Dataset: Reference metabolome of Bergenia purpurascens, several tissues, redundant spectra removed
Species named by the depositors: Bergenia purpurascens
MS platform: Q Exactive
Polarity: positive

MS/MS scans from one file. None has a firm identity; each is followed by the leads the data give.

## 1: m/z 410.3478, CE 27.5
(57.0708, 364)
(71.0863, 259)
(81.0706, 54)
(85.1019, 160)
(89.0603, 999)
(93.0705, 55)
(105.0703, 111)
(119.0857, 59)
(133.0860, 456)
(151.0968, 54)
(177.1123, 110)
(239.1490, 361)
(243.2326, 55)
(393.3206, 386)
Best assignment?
Tentatively 2-[2-[2-[2-(2-undecoxyethoxy)ethoxy]ethoxy]ethoxy]ethanol, CCCCCCCCCCCOCCOCCOCCOCCOCCO or a related isomer (C21H44O6, [M+NH4]+). Class: Organooxygen compounds. Estimated probability 0.55.
Ranked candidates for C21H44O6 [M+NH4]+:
2-[2-[2-[2-(2-undecoxyethoxy)ethoxy]ethoxy]ethoxy]ethanol, CCCCCCCCCCCOCCOCCOCCOCCOCCO: 55%
CC(C)CCCCCCCCOCCOCCOCCOCCOCCO: 6%
CCCCCCCC(C)CCOCCOCCOCCOCCOCCO: 5%
CCC(C)CCCCCCCOCCOCCOCCOCCOCCO: 5%
none of these: 29%
Assigned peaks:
57.0708: C4H9+
71.0863: C5H11+
81.0706: C6H9+
85.1019: C6H13+
93.0705: C7H9+
105.0703: C8H9+
119.0857: C9H11+
151.0968: C6H15O4+
239.1490: C10H23O6+
393.3206: C21H45O6+ loss of NH3

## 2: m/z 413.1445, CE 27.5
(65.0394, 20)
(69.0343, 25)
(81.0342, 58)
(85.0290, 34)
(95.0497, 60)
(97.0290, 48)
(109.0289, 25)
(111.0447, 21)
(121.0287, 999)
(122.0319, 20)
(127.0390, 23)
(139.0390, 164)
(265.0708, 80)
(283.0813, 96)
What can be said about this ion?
Likely CC1CC(OC2OC(COC(=O)c3ccc(O)cc3)C(O)C(O)C2O)CC(=O)O1 or a close isomer (C19H24O10, [M+H]+). Class: Benzene and substituted derivatives. Estimated probability 0.70.
Ranked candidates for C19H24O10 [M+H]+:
CC1CC(OC2OC(COC(=O)c3ccc(O)cc3)C(O)C(O)C2O)CC(=O)O1: 70%
none of these: 30%
Assigned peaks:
81.0342: C5H5O+
95.0497: C6H7O+
97.0290: C5H5O2+
121.0287: C7H5O2+
139.0390: C7H7O3+
265.0708: C13H13O6+
283.0813: C13H15O7+

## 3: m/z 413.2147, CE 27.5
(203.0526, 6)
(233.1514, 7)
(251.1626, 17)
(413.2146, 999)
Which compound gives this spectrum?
Likely formula C19H34O8 ([M+Na]+, ion C19H34NaO8+). Estimated probability 0.74.
Ranked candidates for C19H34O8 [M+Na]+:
CC(=O)CCC1C(C)CC(OC2OC(CO)C(O)C(O)C2O)CC1(C)CO (in silico): 7%
CC1CC(OC2OC(CO)C(O)C(O)C2O)CC(C)(C)C1CCC(=O)CO (in silico): 3%
CC(CCCCCC1CCC(=O)O1)C(C)OC1OC(CO)C(O)C(O)C1O (in silico): 3%
none of these: 87%
Assigned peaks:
203.0526: C6H12NaO6+
233.1514: C13H22NaO2+
251.1626: C13H24NaO3+
413.2146: C19H34NaO8+ precursor

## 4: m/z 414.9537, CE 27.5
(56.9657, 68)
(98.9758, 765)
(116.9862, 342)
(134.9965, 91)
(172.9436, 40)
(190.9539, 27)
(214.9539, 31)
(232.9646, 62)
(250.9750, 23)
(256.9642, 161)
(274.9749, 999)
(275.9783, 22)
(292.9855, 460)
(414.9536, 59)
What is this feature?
Reads as inorganic or metal-containing ion. Estimated probability 0.80.

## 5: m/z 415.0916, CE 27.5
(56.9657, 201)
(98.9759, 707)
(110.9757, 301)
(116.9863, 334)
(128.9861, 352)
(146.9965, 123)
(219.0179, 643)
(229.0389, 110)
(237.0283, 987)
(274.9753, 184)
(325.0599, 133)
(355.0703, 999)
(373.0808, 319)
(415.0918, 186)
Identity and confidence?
Likely calcium adduct ion: CaC16H23O10+. Estimated probability 0.73.

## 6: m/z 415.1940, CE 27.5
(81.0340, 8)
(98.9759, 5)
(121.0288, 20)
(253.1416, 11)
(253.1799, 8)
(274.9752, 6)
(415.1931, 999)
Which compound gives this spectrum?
Losses from the precursor: C6H10O5 to 253.1416. Small ions: 81.0340 C5H5O+. Ranked ion formulas (unconfirmed): C18H32NaO9+ (74% of fragment height). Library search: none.

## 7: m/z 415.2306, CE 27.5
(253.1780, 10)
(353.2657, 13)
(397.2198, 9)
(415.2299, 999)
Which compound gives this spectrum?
Tentative composition C19H36NaO8+. Estimated probability 0.85.
Ranked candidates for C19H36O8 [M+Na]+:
CC1CC(O)CC(C)(C)C1CCC(O)COC1OC(CO)C(O)C(O)C1O: 26%
CC(O)CCC1C(COC2OC(CO)C(O)C(O)C2O)CC(O)CC1(C)C: 11%
CC(COC1OC(CO)C(O)C(O)C1O)CC1C(CO)CC(O)CC1(C)C: 4%
none of these: 59%
Assigned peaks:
253.1780: C13H26NaO3+
397.2198: C19H34NaO7+ loss of H2O
415.2299: C19H36NaO8+ precursor

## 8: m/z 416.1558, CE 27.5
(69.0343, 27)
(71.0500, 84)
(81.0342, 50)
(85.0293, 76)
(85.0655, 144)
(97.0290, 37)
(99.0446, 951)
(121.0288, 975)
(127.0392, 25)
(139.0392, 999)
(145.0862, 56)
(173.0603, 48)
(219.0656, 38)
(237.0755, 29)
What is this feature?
Tentative composition C18H26NO10+. Estimated probability 0.61.
Assigned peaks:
71.0500: C4H7O+
81.0342: C5H5O+
85.0293: C4H5O2+
85.0655: C5H9O+
99.0446: C5H7O2+
121.0288: C7H5O2+
139.0392: C7H7O3+
145.0862: C7H13O3+
173.0603: C11H9O2+

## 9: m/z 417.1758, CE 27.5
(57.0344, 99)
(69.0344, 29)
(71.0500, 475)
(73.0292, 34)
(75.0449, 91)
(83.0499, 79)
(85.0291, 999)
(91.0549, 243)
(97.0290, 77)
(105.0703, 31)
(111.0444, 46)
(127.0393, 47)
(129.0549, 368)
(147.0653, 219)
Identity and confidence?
Tentatively CC1OC(OC2C(OCc3ccccc3)OC(CO)C(O)C2O)C(O)C(O)C1O or a related isomer (C19H28O10, [M+H]+). Class: Organooxygen compounds. Estimated probability 0.51.
Assigned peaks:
57.0344: C3H5O+
71.0500: C4H7O+
75.0449: C3H7O2+
83.0499: C5H7O+
85.0291: C4H5O2+
91.0549: C7H7+
97.0290: C5H5O2+
111.0444: C6H7O2+
127.0393: C6H7O3+
129.0549: C6H9O3+
147.0653: C6H11O4+

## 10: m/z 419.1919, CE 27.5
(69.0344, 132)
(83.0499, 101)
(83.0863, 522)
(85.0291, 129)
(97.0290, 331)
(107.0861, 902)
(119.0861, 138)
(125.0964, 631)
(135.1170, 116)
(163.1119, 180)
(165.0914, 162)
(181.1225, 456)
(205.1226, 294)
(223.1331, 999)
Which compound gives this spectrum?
Ranked ion formulas (unconfirmed): C19H31O10+ (75% of fragment height). The first would be C19H30O10 as [M+H]+. If C19H31O10+: fragments: 223.1331 C13H19O3+, 205.1226 C13H17O2+, 181.1225 C11H17O2+, 165.0914 C10H13O2+, 163.1119 C11H15O+, 135.1170 C10H15+, 125.0964 C8H13O+, 119.0861 C9H11+, 107.0861 C8H11+, 97.0290 C5H5O2+, 85.0291 C4H5O2+, 83.0863 C6H11+, 83.0499 C5H7O+, 69.0344 C4H5O+. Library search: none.

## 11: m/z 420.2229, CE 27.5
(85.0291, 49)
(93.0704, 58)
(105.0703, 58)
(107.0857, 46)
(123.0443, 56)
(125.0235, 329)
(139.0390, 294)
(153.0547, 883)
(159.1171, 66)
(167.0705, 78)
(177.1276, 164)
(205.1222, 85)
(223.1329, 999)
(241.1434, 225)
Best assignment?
Likely formula C19H30O9 ([M+NH4]+, ion C19H34NO9+). Estimated probability 0.71.
Ranked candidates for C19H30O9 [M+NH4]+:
CC(CCC1C(C(=O)O)=CC(=O)CC1(C)C)OC1OC(CO)C(O)C(O)C1O: 8%
CC(=O)C=CC12OC1(C)CC(O)C(OC1OC(CO)C(O)C(O)C1O)C2(C)C: 6%
Spionoside B, CC(C=CC1(O)C2(C)COC1(C)CC(=O)C2)OC1OC(CO)C(O)C(O)C1O: 6%
none of these: 80%
Assigned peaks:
85.0291: C4H5O2+
93.0704: C7H9+
105.0703: C8H9+
107.0857: C8H11+
123.0443: C7H7O2+
125.0235: C6H5O3+
139.0390: C7H7O3+
153.0547: C8H9O3+
159.1171: C12H15+
167.0705: C9H11O3+
177.1276: C12H17O+
205.1222: C13H17O2+
223.1329: C13H19O3+
241.1434: C13H21O4+

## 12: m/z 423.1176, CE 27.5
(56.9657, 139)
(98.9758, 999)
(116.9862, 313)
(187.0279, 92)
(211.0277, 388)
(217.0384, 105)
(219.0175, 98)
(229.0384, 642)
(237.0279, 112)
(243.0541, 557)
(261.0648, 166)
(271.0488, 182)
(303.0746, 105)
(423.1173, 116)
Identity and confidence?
Losses from the precursor: C6H10O5 to 261.0648, C6H12O6 to 243.0541. No formula scored well. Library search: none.

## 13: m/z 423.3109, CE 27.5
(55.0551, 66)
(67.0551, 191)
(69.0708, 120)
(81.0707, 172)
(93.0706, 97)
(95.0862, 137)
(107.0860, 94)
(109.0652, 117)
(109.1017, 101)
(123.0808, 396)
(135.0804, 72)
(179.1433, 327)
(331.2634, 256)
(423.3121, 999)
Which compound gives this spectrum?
Likely formula C25H42O5 ([M+H]+, ion C25H43O5+). Estimated probability 0.82.
Ranked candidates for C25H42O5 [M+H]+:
CCCCCc1oc(C=CCCCCCCCCC(=O)OCC(O)CO)c(C)c1C (in silico): 16%
none of these: 84%
Assigned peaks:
55.0551: C4H7+
67.0551: C5H7+
69.0708: C5H9+
81.0707: C6H9+
93.0706: C7H9+
95.0862: C7H11+
107.0860: C8H11+
109.0652: C7H9O+
109.1017: C8H13+
123.0808: C8H11O+
135.0804: C9H11O+
179.1433: C12H19O+
331.2634: C22H35O2+ loss of C3H8O3
423.3121: C25H43O5+ precursor

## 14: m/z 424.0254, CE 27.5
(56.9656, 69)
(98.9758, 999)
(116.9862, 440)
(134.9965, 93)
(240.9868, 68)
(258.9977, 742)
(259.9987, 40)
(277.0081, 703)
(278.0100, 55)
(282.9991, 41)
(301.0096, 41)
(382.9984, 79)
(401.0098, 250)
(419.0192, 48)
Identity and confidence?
Likely calcium adduct ion: CaC15H16N2O8S+. Estimated probability 0.50.

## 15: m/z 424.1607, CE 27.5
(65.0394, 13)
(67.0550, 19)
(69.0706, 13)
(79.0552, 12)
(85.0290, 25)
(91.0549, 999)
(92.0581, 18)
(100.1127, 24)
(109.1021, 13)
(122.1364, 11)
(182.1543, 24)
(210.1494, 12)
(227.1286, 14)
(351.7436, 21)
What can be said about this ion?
Likely trichocarpin, O=C(OCc1ccccc1)c1cc(O)ccc1OC1OC(CO)C(O)C(O)C1O or a close isomer (C20H22O9, [M+NH4]+). Estimated probability 0.83.
Ranked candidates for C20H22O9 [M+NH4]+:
trichocarpin, O=C(OCc1ccccc1)c1cc(O)ccc1OC1OC(CO)C(O)C(O)C1O: 18%
O=C(OCc1ccccc1)c1c(O)cccc1OC1OC(CO)C(O)C(O)C1O: 5%
O=C(OCc1ccccc1)c1ccc(O)c(OC2OC(CO)C(O)C(O)C2O)c1: 3%
none of these: 74%
Assigned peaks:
91.0549: C7H7+

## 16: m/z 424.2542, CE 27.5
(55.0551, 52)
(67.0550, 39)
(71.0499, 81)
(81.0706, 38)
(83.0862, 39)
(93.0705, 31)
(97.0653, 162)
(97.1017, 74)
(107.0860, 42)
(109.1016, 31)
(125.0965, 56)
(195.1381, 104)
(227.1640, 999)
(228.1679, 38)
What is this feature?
Likely formula C19H34O9 ([M+NH4]+, ion C19H38NO9+). Estimated probability 0.71.
Assigned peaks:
55.0551: C4H7+
71.0499: C4H7O+
97.0653: C6H9O+
97.1017: C7H13+
107.0860: C8H11+
125.0965: C8H13O+
195.1381: C12H19O2+
227.1640: C13H23O3+

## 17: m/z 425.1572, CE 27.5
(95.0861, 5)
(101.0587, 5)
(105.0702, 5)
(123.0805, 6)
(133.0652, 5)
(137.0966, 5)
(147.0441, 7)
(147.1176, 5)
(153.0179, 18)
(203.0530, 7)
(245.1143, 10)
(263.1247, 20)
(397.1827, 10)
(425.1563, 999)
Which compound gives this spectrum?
Likely formula C22H26O7 ([M+Na]+, ion C22H26NaO7+). Estimated probability 0.85.
Assigned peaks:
95.0861: C7H11+
101.0587: C5H9O2+
105.0702: C8H9+
123.0805: C8H11O+
133.0652: C9H9O+
137.0966: C9H13O+
147.0441: C9H7O2+
147.1176: C11H15+
153.0179: C7H5O4+
203.0530: C6H12NaO6+
245.1143: C13H18NaO3+
263.1247: C13H20NaO4+
425.1563: C22H26NaO7+ precursor

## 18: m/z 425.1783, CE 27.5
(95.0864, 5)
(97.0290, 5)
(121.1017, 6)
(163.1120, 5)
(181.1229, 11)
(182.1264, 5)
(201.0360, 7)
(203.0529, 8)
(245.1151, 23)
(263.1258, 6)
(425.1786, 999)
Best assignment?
Tentative composition C19H30NaO9+. Estimated probability 0.83.
Ranked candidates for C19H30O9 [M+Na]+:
CC(=O)C(=O)C=C1C(C)(C)CC(OC2OC(CO)C(O)C(O)C2O)CC1(C)O: 27%
none of these: 73%
Assigned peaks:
95.0864: C7H11+
97.0290: C5H5O2+
121.1017: C9H13+
163.1120: C11H15O+
181.1229: C11H17O2+
203.0529: C6H12NaO6+
245.1151: C13H18NaO3+
263.1258: C13H20NaO4+
425.1786: C19H30NaO9+ precursor

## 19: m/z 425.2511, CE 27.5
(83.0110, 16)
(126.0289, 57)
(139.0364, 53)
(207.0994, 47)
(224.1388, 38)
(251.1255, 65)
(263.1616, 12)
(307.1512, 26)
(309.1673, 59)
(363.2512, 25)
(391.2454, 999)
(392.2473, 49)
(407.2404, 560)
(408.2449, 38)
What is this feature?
Losses from the precursor: H2O to 407.2404. Ranked ion formulas (unconfirmed): C21H38NaO7+ (84% of fragment height). The first would be C21H38O7 as [M+Na]+. If C21H38NaO7+: fragments: 407.2404 C21H36NaO6+, 309.1673 C15H26NaO5+, 251.1255 C12H20NaO4+, 207.0994 C10H16NaO3+, 139.0364 C5H8NaO3+. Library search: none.

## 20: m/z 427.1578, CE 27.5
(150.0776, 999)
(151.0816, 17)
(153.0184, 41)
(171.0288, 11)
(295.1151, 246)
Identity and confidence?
[M+H]+ of C16H22N6O8; best candidate, uncertain: CC(O)C(NC(=O)N(C)c1ncnc2c1ncn2C1OC(CO)C(O)C1O)C(=O)O. Class: Purine nucleosides. Estimated probability 0.51.
Ranked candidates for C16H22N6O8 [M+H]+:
CC(O)C(NC(=O)N(C)c1ncnc2c1ncn2C1OC(CO)C(O)C1O)C(=O)O: 51%
CN(C(=O)NC1OCC(O)C1O)c1ncnc2c1ncn2C1OC(CO)C(O)C1O: 3%
none of these: 46%
Assigned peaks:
150.0776: C6H8N5+
153.0184: C7H5O4+
295.1151: C11H15N6O4+

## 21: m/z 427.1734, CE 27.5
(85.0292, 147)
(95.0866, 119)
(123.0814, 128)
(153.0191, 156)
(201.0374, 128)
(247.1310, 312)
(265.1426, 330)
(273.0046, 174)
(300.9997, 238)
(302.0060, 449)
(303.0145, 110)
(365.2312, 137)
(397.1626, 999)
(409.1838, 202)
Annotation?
Tentative composition C22H28NaO7+. Estimated probability 0.83.
Assigned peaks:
85.0292: C4H5O2+
123.0814: C8H11O+
153.0191: C7H5O4+
201.0374: C6H10NaO6+
247.1310: C13H20NaO3+
265.1426: C15H21O4+
397.1626: C21H26NaO6+ loss of CH2O

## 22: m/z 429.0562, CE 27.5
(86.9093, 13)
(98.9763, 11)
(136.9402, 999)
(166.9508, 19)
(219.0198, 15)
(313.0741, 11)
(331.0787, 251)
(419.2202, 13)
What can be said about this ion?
Reads as inorganic or metal-containing ion. Estimated probability 0.65.

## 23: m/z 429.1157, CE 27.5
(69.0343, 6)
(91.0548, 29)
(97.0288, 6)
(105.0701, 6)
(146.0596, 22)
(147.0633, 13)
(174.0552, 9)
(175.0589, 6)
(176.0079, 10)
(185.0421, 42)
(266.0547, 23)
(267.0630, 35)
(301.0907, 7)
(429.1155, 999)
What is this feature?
Tentatively trichocarpin, O=C(OCc1ccccc1)c1cc(O)ccc1OC1OC(CO)C(O)C(O)C1O or a related isomer (C20H22O9, [M+Na]+). Estimated probability 0.57.
Ranked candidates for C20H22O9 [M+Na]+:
trichocarpin, O=C(OCc1ccccc1)c1cc(O)ccc1OC1OC(CO)C(O)C(O)C1O: 57%
O=C(OCc1ccccc1)c1c(O)cccc1OC1OC(CO)C(O)C(O)C1O: 6%
none of these: 37%
Assigned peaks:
69.0343: C4H5O+
91.0548: C7H7+
97.0288: C5H5O2+
105.0701: C8H9+
176.0079: C7H5NaO4+•
185.0421: C6H10NaO5+
266.0547: C14H11NaO4+•
267.0630: C14H12NaO4+
429.1155: C20H22NaO9+ precursor

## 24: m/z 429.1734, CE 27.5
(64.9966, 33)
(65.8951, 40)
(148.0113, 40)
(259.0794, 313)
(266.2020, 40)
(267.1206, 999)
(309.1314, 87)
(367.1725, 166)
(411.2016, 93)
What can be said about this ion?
Losses from the precursor: C6H10O5 to 267.1206. Ranked ion formulas (unconfirmed): C18H30NaO10+ (68% of fragment height). The first would be C18H30O10 as [M+Na]+. If C18H30NaO10+: fragments: 367.1725 C17H28NaO7+, 309.1314 C14H22NaO6+, 267.1206 C12H20NaO5+, 259.0794 C9H16NaO7+. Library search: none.

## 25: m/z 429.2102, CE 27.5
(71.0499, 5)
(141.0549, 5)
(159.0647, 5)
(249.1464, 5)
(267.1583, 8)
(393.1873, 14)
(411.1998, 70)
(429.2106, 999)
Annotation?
Losses from the precursor: H2O to 411.1998, C6H10O5 to 267.1583. Ranked ion formulas (unconfirmed): C19H34NaO9+ (91% of fragment height); C25H33O4S+ (81% of fragment height). The first would be C19H34O9 as [M+Na]+. If C19H34NaO9+: peaks explained: 411.1998 C19H32NaO8+, 267.1583 C15H23O4+, 249.1464 C13H22NaO3+, 159.0647 C7H11O4+, 141.0549 C7H9O3+, 71.0499 C4H7O+. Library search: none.

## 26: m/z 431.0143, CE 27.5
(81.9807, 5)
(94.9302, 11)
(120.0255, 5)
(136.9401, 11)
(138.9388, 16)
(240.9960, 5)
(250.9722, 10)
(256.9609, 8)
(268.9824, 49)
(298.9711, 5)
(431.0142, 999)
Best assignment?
Reads as inorganic or metal-containing ion. Estimated probability 0.65.

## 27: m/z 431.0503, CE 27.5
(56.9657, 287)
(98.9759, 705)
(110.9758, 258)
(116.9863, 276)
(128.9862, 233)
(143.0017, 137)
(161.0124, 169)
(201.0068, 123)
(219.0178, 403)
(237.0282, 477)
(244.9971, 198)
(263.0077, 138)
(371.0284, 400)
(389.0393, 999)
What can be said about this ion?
Likely calcium adduct ion: CaC15H19O12+. Estimated probability 0.75.

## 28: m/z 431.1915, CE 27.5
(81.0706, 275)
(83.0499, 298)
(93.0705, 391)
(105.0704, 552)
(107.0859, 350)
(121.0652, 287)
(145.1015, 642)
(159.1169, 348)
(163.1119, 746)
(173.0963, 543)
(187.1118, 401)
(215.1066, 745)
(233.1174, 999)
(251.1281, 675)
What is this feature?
Likely formula C20H30O10 ([M+H]+, ion C20H31O10+). Estimated probability 0.83.
Ranked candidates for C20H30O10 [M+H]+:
CC(C=CC(=O)O)=CC=CCC(OC1OC(CO)C(O)C(O)C1O)C(C)CC(=O)O: 44%
none of these: 56%
Assigned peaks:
81.0706: C6H9+
83.0499: C5H7O+
93.0705: C7H9+
105.0704: C8H9+
107.0859: C8H11+
121.0652: C8H9O+
145.1015: C11H13+
159.1169: C12H15+
163.1119: C11H15O+
173.0963: C12H13O+
187.1118: C13H15O+
215.1066: C14H15O2+
233.1174: C14H17O3+
251.1281: C14H19O4+

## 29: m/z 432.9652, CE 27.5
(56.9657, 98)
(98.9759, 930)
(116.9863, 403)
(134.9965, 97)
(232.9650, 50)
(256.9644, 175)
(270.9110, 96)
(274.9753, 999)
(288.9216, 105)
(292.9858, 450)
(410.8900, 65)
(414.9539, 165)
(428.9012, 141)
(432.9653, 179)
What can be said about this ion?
Reads as inorganic or metal-containing ion. Estimated probability 0.80.
